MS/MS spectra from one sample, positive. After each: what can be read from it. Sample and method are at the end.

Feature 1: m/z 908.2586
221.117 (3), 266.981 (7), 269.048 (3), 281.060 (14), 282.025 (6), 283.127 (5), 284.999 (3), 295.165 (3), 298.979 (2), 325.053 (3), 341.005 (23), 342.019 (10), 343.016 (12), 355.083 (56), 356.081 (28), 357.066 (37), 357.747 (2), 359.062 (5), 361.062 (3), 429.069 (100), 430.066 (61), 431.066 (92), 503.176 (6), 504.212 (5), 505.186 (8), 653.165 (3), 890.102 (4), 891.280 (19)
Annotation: Likely siloxane background ion. This scan alone may not settle the call. Confidence 0.93. tR 24.2 min.

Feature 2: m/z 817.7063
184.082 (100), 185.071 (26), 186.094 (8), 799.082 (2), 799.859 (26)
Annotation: Best ion formula, uncertain: C47H96N2O6P+. The selected precursor is its M+2 isotope peak. tR 24.2 min.

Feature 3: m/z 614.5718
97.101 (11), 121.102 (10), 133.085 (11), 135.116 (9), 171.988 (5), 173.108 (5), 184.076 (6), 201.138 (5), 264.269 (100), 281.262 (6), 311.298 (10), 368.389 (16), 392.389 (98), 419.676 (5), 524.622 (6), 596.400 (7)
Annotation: Fragments: 368.389 C24H50NO+, 264.269 C18H34N+. Best ion formula, uncertain: C37H76NO5+. Confidence 0.57. tR 24.2 min.

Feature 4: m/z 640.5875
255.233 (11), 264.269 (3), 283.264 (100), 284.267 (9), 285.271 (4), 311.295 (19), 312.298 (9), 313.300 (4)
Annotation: Main product ions: 311.295 C20H39O2+, 283.264 C18H35O2+, 255.233 C16H31O2+. Best ion formula, uncertain: C39H78NO5+. tR 24.4 min.

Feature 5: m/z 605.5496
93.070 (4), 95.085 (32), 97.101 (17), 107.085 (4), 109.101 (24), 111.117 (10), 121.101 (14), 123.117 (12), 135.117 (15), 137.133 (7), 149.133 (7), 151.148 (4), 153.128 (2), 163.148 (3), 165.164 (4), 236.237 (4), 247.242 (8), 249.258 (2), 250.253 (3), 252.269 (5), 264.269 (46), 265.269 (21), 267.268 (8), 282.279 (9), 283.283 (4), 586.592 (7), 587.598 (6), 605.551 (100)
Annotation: Best ion formula, uncertain: C39H73O4+. This scan alone may not settle the call. Confidence 0.71. tR 24.4 min.

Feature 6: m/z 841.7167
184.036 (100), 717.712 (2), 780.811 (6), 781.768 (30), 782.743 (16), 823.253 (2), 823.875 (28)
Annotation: Probably SM 44:2;O2, C49H97N2O6P, as [M+H]+. This scan alone may not settle the call. Confidence 0.79. tR 24.4 min.

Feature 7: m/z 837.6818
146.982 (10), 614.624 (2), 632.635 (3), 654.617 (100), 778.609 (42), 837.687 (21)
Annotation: Precursor loses C3H9N to 778.609. Peaks explained: 778.609 C44H86NNaO6P+, 146.982 C2H5NaO4P+. Probably SM 42:1;O2, C47H95N2O6P, as [M+Na]+. Confidence 0.83. tR 24.4 min.

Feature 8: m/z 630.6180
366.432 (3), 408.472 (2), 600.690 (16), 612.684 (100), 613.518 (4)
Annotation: Likely inorganic or metal-containing ion. Confidence 0.80. tR 24.5 min.

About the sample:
Sample origin: Homo sapiens
Acquired on: LTQ Velos ETD
Method: LC-MS/MS lipidomics positive mode
Clinical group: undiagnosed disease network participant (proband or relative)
Material: blood plasma
Study: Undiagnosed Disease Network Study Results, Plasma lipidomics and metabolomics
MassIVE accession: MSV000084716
